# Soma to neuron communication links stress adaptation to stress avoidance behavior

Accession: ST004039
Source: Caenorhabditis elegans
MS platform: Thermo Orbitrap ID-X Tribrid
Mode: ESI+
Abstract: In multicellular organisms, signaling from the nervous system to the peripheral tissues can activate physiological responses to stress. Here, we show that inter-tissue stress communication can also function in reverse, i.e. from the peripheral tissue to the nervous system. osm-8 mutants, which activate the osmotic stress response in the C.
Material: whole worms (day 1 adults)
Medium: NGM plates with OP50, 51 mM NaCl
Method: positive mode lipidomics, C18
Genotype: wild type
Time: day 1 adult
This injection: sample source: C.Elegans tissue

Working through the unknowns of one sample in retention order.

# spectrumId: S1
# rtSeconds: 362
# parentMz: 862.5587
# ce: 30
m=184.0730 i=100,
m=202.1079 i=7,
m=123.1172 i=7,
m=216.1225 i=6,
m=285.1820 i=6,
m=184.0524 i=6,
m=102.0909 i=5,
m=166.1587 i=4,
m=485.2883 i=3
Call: Ion formula probably C48H81NO10P+.
Ranked candidates for C48H80NO10P [M+H]+: 4% CCCCCC=CCC=CCC=CC=CC(=O)CCCC(=O)OC(COC(=O)CCCCCCCCc1oc(CCCCC)c(C)c1C)COP(=O)([O-])OCC[N+](C)(C)C; 4% CCCCCC=CCC=CCC=CC=CC(=O)CCCC(=O)OC(COC(=O)CCCCCCCCCCc1oc(CCC)c(C)c1C)COP(=O)([O-])OCC[N+](C)(C)C; 3% CCC=CC(O)CC=CC=CCC=CCC=CCCCC(=O)OC(COC(=O)CCCCCCCCc1oc(CCCCC)c(C)c1C)COP(=O)([O-])OCC[N+](C)(C)C; 3% CCCCCC=CCC=CCC=CC=CC(=O)CCCC(=O)OCC(COP(=O)([O-])OCC[N+](C)(C)C)OC(=O)CCCCCCCCc1oc(CCCCC)c(C)c1C; 86% something else
Peak formulas, by exact mass: 102.0909 C5H12NO+; 123.1172 C9H15+; 184.0730 C5H15NO4P+; 202.1079 C9H16NO4+; 216.1225 C10H18NO4+; 285.1820 C12H30O5P+

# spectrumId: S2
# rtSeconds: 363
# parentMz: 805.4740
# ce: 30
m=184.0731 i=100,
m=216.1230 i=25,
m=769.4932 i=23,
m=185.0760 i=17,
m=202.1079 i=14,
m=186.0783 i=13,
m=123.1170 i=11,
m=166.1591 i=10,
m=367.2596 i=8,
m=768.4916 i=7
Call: By mass alone: 166.1591 C11H20N+, 123.1170 C9H15+. No formula scored well. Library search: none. The spectrum may be mixed.

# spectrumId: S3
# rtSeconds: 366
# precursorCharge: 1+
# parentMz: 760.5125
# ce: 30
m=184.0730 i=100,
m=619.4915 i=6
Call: Ion formula probably C40H75NO10P+. Likely class: Glycerophospholipids. The spectrum may be mixed.
Peak formulas, by exact mass: 184.0730 C5H15NO4P+; 619.4915 C38H67O6+

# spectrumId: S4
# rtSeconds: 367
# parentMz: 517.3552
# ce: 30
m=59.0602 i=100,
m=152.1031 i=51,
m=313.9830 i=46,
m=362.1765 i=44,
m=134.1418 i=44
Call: Ion formula probably C30H50N2O3P+. This ion alone may not settle the call.

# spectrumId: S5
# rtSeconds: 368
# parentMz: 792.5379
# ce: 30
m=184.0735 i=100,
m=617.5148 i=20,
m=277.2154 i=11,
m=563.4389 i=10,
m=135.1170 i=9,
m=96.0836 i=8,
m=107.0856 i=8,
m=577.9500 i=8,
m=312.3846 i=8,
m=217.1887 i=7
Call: By mass alone: 135.1170 C10H15+, 107.0856 C8H11+. No formula scored well. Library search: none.

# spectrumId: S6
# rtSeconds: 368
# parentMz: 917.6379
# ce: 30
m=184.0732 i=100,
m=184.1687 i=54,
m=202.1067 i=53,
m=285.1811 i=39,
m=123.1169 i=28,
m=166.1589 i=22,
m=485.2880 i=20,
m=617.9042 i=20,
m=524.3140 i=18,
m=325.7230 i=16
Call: By mass alone: 166.1589 C11H20N+, 123.1169 C9H15+. No formula scored well. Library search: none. The spectrum may be mixed.

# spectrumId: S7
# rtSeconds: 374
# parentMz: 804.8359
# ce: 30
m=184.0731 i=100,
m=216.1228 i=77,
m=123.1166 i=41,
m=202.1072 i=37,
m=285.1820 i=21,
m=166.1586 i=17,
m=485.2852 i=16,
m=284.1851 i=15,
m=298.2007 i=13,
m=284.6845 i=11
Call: By mass alone: 166.1586 C11H20N+, 123.1166 C9H15+. No formula scored well. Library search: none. The spectrum may be mixed.

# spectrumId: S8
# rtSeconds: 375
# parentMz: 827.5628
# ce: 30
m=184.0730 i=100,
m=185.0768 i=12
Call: Ion formula probably C45H81NO10P+. Likely class: Glycerophospholipids. What was isolated is the M+1 isotope of that ion. The spectrum may be mixed.

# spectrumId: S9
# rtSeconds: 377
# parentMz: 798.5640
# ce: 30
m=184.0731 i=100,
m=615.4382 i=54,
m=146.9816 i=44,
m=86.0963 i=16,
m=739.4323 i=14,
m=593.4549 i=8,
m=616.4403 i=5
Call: A weak lead: PC 36:4;O, C44H80NO9P, [M+H]+. The spectrum may be mixed.
Peak formulas, by exact mass: 86.0963 C5H12N+; 184.0731 C5H15NO4P+; 615.4382 C34H64O7P+

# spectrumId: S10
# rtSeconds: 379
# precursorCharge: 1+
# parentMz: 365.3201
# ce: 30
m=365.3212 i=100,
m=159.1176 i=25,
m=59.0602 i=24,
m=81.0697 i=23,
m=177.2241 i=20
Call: Ion formula probably C27H41+. This ion alone may not settle the call. The spectrum may be mixed.

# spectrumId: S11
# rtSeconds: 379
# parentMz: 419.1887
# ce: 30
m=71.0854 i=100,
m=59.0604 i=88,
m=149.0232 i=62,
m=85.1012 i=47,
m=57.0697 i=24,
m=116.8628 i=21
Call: By mass alone: 85.1012 C6H13+, 71.0854 C5H11+, 59.0604 C2H7N2+, 57.0697 C4H9+. No formula scored well. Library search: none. The spectrum may be mixed.

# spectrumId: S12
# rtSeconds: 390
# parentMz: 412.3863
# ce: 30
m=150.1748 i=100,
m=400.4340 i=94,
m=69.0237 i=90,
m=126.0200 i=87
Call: Ion formula probably C26H51O3+. What was isolated is the M+1 isotope of that ion.

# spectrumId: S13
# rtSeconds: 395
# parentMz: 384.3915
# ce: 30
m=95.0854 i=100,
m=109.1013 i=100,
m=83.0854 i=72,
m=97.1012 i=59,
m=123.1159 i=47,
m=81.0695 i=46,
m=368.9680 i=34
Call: Ion C25H51O2+, likely [M+H]+ of C25H50O2; structure open. What was isolated is the M+1 isotope of that ion.

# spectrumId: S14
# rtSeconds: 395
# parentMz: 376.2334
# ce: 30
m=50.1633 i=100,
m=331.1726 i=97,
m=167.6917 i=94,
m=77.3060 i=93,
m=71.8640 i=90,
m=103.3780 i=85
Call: Ion formula probably C18H34NO7+. A better scan would help confirm this. Much of the strong signal is not assigned to this ion.

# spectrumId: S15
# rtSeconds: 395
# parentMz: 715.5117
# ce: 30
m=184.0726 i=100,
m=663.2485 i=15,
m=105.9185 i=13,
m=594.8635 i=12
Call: Ion formula probably C39H73NO8P+.

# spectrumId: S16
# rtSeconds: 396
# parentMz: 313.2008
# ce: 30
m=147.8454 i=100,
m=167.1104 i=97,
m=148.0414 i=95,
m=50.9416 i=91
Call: Ion formula probably C17H29O5+. This ion alone may not settle the call. Much of the strong signal is not assigned to this ion.

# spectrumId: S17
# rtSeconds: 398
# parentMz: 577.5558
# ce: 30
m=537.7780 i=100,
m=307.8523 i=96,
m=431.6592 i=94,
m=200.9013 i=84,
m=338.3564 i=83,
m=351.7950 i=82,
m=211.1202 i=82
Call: Reads as inorganic or metal-containing ion.

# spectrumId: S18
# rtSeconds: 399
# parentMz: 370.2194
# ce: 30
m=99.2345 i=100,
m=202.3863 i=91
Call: Ion formula probably C17H33NNaO6+. This ion alone may not settle the call. Much of the strong signal is not assigned to this ion.

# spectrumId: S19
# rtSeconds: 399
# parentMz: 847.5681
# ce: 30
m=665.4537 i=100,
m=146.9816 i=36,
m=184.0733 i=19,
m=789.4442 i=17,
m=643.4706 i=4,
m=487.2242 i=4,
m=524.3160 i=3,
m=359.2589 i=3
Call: Probably PC 40:8;O, C48H80NO9P, as [M+H]+. What was isolated is the M+1 isotope of that ion.

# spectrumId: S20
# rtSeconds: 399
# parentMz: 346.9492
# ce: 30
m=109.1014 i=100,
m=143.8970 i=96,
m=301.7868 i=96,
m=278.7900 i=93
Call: Reads as inorganic or metal-containing ion.

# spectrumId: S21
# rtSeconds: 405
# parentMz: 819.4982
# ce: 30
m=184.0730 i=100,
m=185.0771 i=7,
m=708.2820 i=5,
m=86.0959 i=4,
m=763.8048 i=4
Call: A weak lead: PS 39:8, C45H72NO10P, [M+H]+. What was isolated is the M+1 isotope of that ion.

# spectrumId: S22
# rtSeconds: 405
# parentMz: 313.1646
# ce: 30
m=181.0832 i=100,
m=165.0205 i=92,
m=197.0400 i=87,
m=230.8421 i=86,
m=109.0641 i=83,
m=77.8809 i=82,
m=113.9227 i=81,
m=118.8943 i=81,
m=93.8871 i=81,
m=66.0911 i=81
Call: Ion formula probably C16H25O6+. This ion alone may not settle the call. Much of the strong signal is not assigned to this ion. The spectrum may be mixed.

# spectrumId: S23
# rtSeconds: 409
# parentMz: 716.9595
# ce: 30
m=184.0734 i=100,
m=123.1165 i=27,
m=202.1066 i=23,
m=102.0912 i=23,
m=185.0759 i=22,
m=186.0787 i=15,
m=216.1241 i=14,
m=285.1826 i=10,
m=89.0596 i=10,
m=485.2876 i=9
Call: By mass alone: 123.1165 C9H15+, 102.0912 C5H12NO+, 89.0596 C4H9O2+. No formula scored well. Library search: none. The spectrum may be mixed.

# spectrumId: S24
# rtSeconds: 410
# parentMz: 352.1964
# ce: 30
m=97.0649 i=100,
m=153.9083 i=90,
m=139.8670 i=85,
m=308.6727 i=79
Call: The ion is C15H30NO8+. This ion alone may not settle the call. Much of the strong signal is not assigned to this ion. The spectrum may be mixed.

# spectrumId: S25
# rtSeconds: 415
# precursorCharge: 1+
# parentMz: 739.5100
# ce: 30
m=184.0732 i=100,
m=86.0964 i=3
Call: Ion formula probably C41H73NO8P+.

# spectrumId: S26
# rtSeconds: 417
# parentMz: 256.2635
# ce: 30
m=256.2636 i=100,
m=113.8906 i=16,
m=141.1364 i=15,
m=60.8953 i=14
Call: Ion formula probably C16H34NO+. Possibly formed in the source.

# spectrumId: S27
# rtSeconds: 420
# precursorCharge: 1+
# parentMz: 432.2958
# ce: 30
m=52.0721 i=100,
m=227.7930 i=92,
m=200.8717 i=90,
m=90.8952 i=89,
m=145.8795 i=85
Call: Ion formula probably C22H42NO7+. A better scan would help confirm this. Much of the strong signal is not assigned to this ion. The spectrum may be mixed.

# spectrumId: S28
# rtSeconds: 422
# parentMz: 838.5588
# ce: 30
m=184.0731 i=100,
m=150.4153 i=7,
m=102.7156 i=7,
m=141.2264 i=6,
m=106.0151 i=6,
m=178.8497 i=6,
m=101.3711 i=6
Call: The ion is C46H81NO10P+. Likely class: Glycerophospholipids.
Peak formulas, by exact mass: 184.0731 C5H15NO4P+

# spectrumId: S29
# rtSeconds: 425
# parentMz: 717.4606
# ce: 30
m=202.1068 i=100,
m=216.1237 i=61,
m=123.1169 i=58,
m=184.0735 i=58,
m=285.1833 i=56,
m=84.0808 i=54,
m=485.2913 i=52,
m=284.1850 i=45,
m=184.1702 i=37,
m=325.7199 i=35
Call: By mass alone: 123.1169 C9H15+, 84.0808 C5H10N+. No formula scored well. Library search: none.

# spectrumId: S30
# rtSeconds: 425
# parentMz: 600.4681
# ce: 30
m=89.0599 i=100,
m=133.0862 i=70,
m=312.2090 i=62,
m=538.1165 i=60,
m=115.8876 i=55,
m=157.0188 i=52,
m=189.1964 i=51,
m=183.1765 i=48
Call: Tentatively Polidocanol, CCCCCCCCCCCCOCCOCCOCCOCCOCCOCCOCCOCCOCCO or a related isomer (C30H62O10, [M+NH4]+). Much of the strong signal is not assigned to this ion.

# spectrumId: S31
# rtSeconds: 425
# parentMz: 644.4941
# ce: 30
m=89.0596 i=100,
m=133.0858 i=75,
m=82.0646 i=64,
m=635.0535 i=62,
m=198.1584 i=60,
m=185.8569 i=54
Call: Ion formula probably C32H70NO11+.
Peak formulas, by exact mass: 89.0596 C4H9O2+; 133.0858 C6H13O3+

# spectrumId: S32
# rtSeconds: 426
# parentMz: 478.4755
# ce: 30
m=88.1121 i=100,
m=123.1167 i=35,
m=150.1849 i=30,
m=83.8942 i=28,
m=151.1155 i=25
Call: By mass alone: 123.1167 C9H15+, 88.1121 C5H14N+. No formula scored well. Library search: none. The spectrum may be mixed.

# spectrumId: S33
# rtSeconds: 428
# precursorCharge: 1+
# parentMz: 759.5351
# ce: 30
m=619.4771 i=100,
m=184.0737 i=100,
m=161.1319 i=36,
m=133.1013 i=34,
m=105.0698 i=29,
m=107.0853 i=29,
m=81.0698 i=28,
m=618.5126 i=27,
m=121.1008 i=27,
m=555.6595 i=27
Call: The ion is C41H77NO9P+. Likely class: Glycerophospholipids. What was isolated is the M+1 isotope of that ion.

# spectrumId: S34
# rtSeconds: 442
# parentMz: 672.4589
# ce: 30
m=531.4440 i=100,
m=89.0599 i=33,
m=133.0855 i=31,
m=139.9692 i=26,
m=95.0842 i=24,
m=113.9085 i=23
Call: Ion formula probably C36H67NO8P+. A better scan would help confirm this.
